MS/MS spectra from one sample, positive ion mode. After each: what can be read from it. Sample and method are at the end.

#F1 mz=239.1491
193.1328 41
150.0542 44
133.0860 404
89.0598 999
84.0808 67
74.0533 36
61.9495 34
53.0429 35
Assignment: [M+H]+ of C10H22O6, probably pentaethylene glycol, OCCOCCOCCOCCOCCO. Likely class: Organooxygen compounds. RT = 49 s.
Peak formulas, by exact mass: 89.0598: C4H9O2+ (piece *CCOCCO); 133.0860: C6H13O3+ (piece *CCOCCOCCO)
Chance of each structure for C10H22O6 [M+H]+: pentaethylene glycol, OCCOCCOCCOCCOCCO 82%; something else 18%

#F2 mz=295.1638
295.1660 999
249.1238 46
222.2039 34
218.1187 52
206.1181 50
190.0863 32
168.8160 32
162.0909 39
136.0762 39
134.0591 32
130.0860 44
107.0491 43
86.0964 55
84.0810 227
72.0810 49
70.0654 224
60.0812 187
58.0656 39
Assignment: Best ion formula, uncertain: C15H23N2O4+. A better scan would help confirm this. RT = 41 s.
Peak formulas, by exact mass: 58.0656: C3H8N+; 60.0812: C3H10N+; 70.0654: C4H8N+; 72.0810: C4H10N+; 84.0810: C5H10N+; 86.0964: C5H12N+; 107.0491: C7H7O+ loss of C8H16N2O3; 130.0860: C6H12NO2+ loss of C9H11NO2; 134.0591: C8H8NO+ loss of C7H15NO3; 136.0762: C8H10NO+ loss of C7H13NO3; 162.0909: C10H12NO+ loss of C5H11NO3; 190.0863: C11H12NO2+ loss of C4H11NO2; 206.1181: C12H16NO2+ loss of C3H7NO2; 249.1238: C13H17N2O3+ loss of C2H6O; 295.1660: C15H23N2O4+ (precursor)
Chance of each structure for C15H23N2O4 [M]+: CC(C(=O)NC(Cc1ccc(O)cc1)C(=O)O)[N+](C)(C)C (in silico) 16%; something else 84%

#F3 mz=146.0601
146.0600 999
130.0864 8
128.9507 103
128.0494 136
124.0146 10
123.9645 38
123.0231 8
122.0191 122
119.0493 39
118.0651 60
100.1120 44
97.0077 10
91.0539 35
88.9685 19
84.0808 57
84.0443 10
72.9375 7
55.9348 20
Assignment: The ion is C9H8NO+. RT = 40 s

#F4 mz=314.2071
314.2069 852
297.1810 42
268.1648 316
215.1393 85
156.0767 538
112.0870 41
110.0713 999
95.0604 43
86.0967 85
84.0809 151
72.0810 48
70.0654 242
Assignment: Likely formula C15H27N3O4 ([M+H]+, ion C15H28N3O4+). A better scan would help confirm this. RT = 44 s.
Peak formulas, by exact mass: 70.0654: C4H8N+; 72.0810: C4H10N+; 84.0809: C5H10N+; 86.0967: C5H12N+; 95.0604: C5H7N2+; 110.0713: C5H8N3+; 112.0870: C5H10N3+; 156.0767: C6H10N3O2+ loss of C9H18O2; 215.1393: C10H19N2O3+ loss of C5H9NO; 268.1648: C13H22N3O3+ loss of C2H6O; 297.1810: C15H25N2O4+ loss of NH3; 314.2069: C15H28N3O4+ (precursor)

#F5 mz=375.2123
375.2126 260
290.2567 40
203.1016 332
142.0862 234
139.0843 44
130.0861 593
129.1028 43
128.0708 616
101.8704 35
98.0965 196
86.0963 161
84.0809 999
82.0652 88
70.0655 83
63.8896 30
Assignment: Best ion formula, uncertain: C17H31N2O7+. Another ion of the same compound would help confirm this. RT = 40 s.
Peak formulas, by exact mass: 70.0655: C4H8N+; 82.0652: C5H8N+; 84.0809: C5H10N+; 86.0963: C5H12N+; 98.0965: C6H12N+; 128.0708: C6H10NO2+; 129.1028: C6H13N2O+; 130.0861: C6H12NO2+; 142.0862: C7H12NO2+; 375.2126: C17H31N2O7+ (precursor)

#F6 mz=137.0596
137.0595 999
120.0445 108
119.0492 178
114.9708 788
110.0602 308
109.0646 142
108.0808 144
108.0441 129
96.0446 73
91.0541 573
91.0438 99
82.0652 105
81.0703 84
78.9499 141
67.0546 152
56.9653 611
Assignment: The ion is C8H9O2+. A better scan would help confirm this. RT = 50 s

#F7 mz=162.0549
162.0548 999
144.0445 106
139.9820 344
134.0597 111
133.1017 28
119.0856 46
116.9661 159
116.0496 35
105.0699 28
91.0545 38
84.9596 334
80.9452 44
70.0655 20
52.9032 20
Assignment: Best ion formula, uncertain: C9H8NO2+. RT = 59 s

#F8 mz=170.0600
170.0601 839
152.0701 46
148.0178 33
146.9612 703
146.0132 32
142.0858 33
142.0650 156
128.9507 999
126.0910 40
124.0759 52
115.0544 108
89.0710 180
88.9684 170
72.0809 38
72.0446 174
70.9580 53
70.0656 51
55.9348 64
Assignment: The ion is C11H8NO+. RT = 53 s

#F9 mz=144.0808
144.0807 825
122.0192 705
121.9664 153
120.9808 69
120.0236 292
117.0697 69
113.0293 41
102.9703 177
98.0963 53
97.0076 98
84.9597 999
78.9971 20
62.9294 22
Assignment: Best ion formula, uncertain: C10H10N+. The call may need more than this one scan. Much of the strong signal is not assigned to this ion. RT = 53 s

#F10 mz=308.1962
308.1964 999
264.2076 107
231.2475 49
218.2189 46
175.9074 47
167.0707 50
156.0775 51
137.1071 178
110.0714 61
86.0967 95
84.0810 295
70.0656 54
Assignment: Best ion formula, uncertain: C16H26N3O3+. RT = 46 s.
Peak formulas, by exact mass: 70.0656: C4H8N+; 84.0810: C5H10N+; 86.0967: C5H12N+; 110.0714: C5H8N3+ loss of C11H18O3; 137.1071: C8H13N2+ loss of C8H13NO3; 156.0775: C6H10N3O2+ loss of C10H16O; 167.0707: C9H11O3+ loss of C7H15N3; 264.2076: C15H26N3O+ loss of CO2; 308.1964: C16H26N3O3+ (precursor)

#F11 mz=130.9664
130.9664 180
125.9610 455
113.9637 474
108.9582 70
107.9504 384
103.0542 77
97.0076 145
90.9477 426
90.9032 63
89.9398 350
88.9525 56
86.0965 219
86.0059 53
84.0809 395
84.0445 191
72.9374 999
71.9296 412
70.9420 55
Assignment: Reads as inorganic or metal-containing ion. RT = 39 s

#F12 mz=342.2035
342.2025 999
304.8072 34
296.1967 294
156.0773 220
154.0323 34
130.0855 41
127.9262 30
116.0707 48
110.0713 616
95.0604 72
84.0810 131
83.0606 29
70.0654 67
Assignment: Likely formula C16H27N3O5 ([M+H]+, ion C16H28N3O5+). RT = 41 s.
Peak formulas, by exact mass: 70.0654: C4H8N+; 83.0606: C4H7N2+; 84.0810: C5H10N+; 95.0604: C5H7N2+; 110.0713: C5H8N3+; 116.0707: C5H10NO2+; 130.0855: C6H12NO2+; 156.0773: C6H10N3O2+ loss of C10H18O3; 296.1967: C15H26N3O3+ loss of CH2O2; 342.2025: C16H28N3O5+ (precursor)
Chance of each structure for C16H27N3O5 [M+H]+: O=C(CC(O)CCCCCCCO)NC(Cc1cnc[nH]1)C(=O)O (in silico) 16%; something else 84%

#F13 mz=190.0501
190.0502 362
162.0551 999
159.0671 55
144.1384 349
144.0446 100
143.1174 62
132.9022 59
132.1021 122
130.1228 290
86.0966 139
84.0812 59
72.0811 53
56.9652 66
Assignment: Tentatively Kynurenic acid, O=C(O)c1cc(=O)c2ccccc2[nH]1 (C10H7NO3, [M+H]+). Likely class: Quinolines and derivatives. RT = 44 s.
Peak formulas, by exact mass: 144.0446: C9H6NO+ loss of CH2O2; 162.0551: C9H8NO2+ loss of CO; 190.0502: C10H8NO3+ (precursor)
Chance of each structure for C10H7NO3 [M+H]+: Kynurenic acid, O=C(O)c1cc(=O)c2ccccc2[nH]1 64%; 8-hydroxy-2-quinolinecarboxylic acid, O=C(O)c1ccc2cccc(O)c2n1 5%; 3-Hydroxyquinoline-2-carboxylic acid, O=C(O)c1nc2ccccc2cc1O 3%; something else 28%

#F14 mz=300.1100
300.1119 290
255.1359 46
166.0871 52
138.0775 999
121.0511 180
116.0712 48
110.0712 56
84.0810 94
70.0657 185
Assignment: Fragments with one fitting formula: 138.0775 C5H8N5+, 121.0511 C5H5N4+, 110.0712 C5H8N3+, 84.0810 C5H10N+, 70.0657 C4H8N+. No formula scored well. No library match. RT = 43 s

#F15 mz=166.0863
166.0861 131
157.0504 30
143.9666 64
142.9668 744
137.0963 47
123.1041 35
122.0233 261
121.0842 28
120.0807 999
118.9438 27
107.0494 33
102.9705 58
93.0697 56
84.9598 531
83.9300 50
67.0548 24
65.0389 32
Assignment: [M+H]+ of C9H11NO2; a weak lead is Phenylalanine, NC(Cc1ccccc1)C(=O)O or something close to it. RT = 58 s

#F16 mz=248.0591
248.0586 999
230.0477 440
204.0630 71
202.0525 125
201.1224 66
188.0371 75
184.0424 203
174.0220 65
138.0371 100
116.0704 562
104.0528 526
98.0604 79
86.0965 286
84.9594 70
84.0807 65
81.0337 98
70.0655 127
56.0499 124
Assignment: Likely formula C9H13NO5S ([M+H]+, ion C9H14NO5S+). Likely class: Carboxylic acids and derivatives. RT = 42 s.
Peak formulas, by exact mass: 56.0499: C3H6N+ loss of C6H8O5S; 70.0655: C4H8N+ loss of C5H6O5S; 81.0337: C5H5O+ loss of C4H9NO4S; 84.0807: C5H10N+ loss of C4H4O5S; 86.0965: C5H12N+ loss of C4H2O5S; 98.0604: C5H8NO+ loss of C4H6O4S; 104.0528: C4H10NS+ loss of C5H4O5; 116.0704: C5H10NO2+ loss of C4H4O3S; 138.0371: C7H8NS+ loss of C2H6O5; 174.0220: C6H8NO3S+ loss of C3H6O2; 184.0424: C8H10NO2S+ loss of CH2O2 + H2O; 188.0371: C7H10NO3S+ loss of C2H4O2; 202.0525: C8H12NO3S+ loss of CH2O2; 230.0477: C9H12NO4S+ loss of H2O; 248.0586: C9H14NO5S+ (precursor)

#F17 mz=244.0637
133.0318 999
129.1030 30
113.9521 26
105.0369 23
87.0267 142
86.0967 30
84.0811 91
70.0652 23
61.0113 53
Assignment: Best ion formula, uncertain: C10H14NO4S+. A better scan would help confirm this. RT = 52 s.
Peak formulas, by exact mass: 61.0113: C2H5S+ loss of C8H9NO4; 84.0811: C5H10N+ loss of C5H4O4S; 87.0267: C4H7S+ loss of C6H7NO4; 133.0318: C5H9O2S+ loss of C5H5NO2

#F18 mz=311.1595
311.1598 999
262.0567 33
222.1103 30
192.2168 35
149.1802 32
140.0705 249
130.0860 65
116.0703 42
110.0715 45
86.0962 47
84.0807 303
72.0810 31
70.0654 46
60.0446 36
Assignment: Likely formula C15H22N2O5 ([M+H]+, ion C15H23N2O5+). RT = 55 s.
Peak formulas, by exact mass: 60.0446: C2H6NO+; 70.0654: C4H8N+; 72.0810: C4H10N+; 84.0807: C5H10N+; 86.0962: C5H12N+; 116.0703: C5H10NO2+ loss of C10H13NO3; 130.0860: C6H12NO2+ loss of C9H11NO3; 140.0705: C7H10NO2+ loss of C8H13NO3; 311.1598: C15H23N2O5+ (precursor)

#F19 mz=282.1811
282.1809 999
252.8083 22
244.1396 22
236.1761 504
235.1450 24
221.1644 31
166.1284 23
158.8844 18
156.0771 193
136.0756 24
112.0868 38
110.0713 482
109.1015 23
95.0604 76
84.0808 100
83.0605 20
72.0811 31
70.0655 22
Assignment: Likely 3-(1H-imidazol-5-yl)-2-(octanoylamino)propanoic acid, CCCCCCCC(=O)NC(Cc1cnc[nH]1)C(=O)O or a close isomer (C14H23N3O3, [M+H]+). Likely class: Carboxylic acids and derivatives. RT = 41 s.
Peak formulas, by exact mass: 70.0655: C4H8N+; 72.0811: C4H10N+; 84.0808: C5H10N+ loss of C9H14N2O3; 95.0604: C5H7N2+ loss of C9H17NO3; 109.1015: C8H13+ loss of C6H11N3O3; 110.0713: C5H8N3+ loss of C9H16O3; 112.0868: C5H10N3+ loss of C9H14O3; 136.0756: C8H10NO+ loss of C6H14N2O2; 156.0771: C6H10N3O2+ loss of C8H14O; 221.1644: C13H21N2O+ loss of CH3NO2; 235.1450: C13H19N2O2+ loss of CH5NO; 236.1761: C13H22N3O+ loss of CH2O2; 282.1809: C14H24N3O3+ (precursor)
Chance of each structure for C14H23N3O3 [M+H]+: 3-(1H-imidazol-5-yl)-2-(octanoylamino)propanoic acid, CCCCCCCC(=O)NC(Cc1cnc[nH]1)C(=O)O 21%; something else 79%

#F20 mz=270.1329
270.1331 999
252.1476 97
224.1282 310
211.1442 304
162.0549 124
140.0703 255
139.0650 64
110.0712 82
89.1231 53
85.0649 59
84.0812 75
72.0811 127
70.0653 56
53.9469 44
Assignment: Best ion formula, uncertain: C13H20NO5+. A better scan would help confirm this. RT = 52 s.
Peak formulas, by exact mass: 70.0653: C4H8N+; 72.0811: C4H10N+ loss of C9H10O5; 84.0812: C5H10N+ loss of C8H10O5; 85.0649: C5H9O+ loss of C8H11NO4; 140.0703: C7H10NO2+ loss of C6H10O3; 224.1282: C12H18NO3+ loss of CH2O2; 270.1331: C13H20NO5+ (precursor)

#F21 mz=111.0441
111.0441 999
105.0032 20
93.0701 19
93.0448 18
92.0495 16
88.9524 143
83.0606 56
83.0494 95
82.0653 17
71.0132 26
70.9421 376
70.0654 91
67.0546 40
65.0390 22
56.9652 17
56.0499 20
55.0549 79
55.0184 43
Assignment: Losses from the precursor: CO to 83.0494, CO2 to 67.0546. Fragments with one fitting formula: 83.0494 C5H7O+, 71.0132 C3H3O2+, 67.0546 C5H7+, 65.0390 C5H5+, 55.0549 C4H7+, 55.0184 C3H3O+. No formula scored well. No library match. RT = 39 s

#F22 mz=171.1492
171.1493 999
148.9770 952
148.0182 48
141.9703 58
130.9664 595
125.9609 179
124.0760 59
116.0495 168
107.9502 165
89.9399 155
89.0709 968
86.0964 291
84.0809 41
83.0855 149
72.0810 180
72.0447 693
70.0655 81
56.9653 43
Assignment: Tentatively 3-Cyclohexyl-1,1-dimethylurea, CN(C)C(=O)NC1CCCCC1 (C9H18N2O, [M+H]+). RT = 41 s.
Peak formulas, by exact mass: 70.0655: C4H8N+ loss of C5H11NO; 72.0447: C3H6NO+ loss of C6H13N; 72.0810: C4H10N+ loss of C5H9NO; 83.0855: C6H11+ loss of C3H8N2O; 84.0809: C5H10N+ loss of C4H9NO; 86.0964: C5H12N+ loss of C4H7NO; 89.0709: C3H9N2O+ loss of C6H10; 171.1493: C9H19N2O+ (precursor)
Chance of each structure for C9H18N2O [M+H]+: 3-Cyclohexyl-1,1-dimethylurea, CN(C)C(=O)NC1CCCCC1 58%; something else 42%

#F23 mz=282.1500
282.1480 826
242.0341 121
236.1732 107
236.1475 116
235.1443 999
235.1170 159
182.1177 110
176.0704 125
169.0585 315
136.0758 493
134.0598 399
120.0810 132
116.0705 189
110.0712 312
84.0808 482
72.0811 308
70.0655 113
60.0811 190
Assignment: Fragments with one fitting formula: 136.0758 C8H10NO+, 120.0810 C8H10N+, 116.0705 C5H10NO2+, 84.0808 C5H10N+, 72.0811 C4H10N+, 70.0655 C4H8N+, 60.0811 C3H10N+. No formula scored well. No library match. RT = 39 s

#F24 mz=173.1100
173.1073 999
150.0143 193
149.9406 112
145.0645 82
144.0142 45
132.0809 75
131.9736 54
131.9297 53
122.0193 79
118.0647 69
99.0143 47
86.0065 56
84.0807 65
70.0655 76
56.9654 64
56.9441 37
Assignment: Fragments with one fitting formula: 84.0807 C5H10N+, 70.0655 C4H8N+. No formula scored well. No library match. RT = 57 s

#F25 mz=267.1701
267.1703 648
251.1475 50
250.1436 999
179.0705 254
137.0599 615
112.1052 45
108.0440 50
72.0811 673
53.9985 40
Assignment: [M+H]+ of C14H22N2O3, probably COc1cc(CCC(=O)NCCCCN)ccc1O. Likely class: Phenols. RT = 48 s.
Peak formulas, by exact mass: 72.0811: C4H10N+ (piece *CCCCN); 108.0440: C6H6NO+ loss of C8H17NO2; 137.0599: C8H9O2+ (piece *Cc1ccc(O)c(OC)c1); 179.0705: C10H11O3+ (piece *C(=O)CCc1ccc(O)c(OC)c1); 250.1436: C14H20NO3+ loss of NH3; 267.1703: C14H23N2O3+ (precursor)
Chance of each structure for C14H22N2O3 [M+H]+: COc1cc(CCC(=O)NCCCCN)ccc1O 77%; something else 23%

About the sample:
Organism or sample type: Mus musculus
MS platform: Q Exactive
Strain: C57BL/6N
Treatment: BBS (control)
Extract: methanol-water (1:1)
Latitude and longitude as deposited: 42.06 N, 87.67 W
Method: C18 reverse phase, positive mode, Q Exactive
Material: stool
Sleep: ad libitum
Time: post stress
Dataset: ONR Primary - Stool
Tags: sleep, GNPS, ONR, Stool, Metabolomics
Accession: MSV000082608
